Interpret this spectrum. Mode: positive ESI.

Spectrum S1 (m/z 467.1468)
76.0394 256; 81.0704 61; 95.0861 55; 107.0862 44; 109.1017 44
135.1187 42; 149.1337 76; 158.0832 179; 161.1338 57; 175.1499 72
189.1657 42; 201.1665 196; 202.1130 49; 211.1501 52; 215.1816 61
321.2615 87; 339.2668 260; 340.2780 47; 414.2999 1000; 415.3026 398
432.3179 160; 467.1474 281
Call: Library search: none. Formula: undetermined. Fragments with one fitting formula: 95.0861 C7H11+, 81.0704 C6H9+, 76.0394 C2H6NO2+. Elutes at 260 s.

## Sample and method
Source: Homo sapiens
Mass spectrometer: Q Exactive
Preparation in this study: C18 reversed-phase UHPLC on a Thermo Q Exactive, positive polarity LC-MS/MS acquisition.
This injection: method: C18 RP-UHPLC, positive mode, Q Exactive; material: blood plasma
Study: ONR HumanStudy
MassIVE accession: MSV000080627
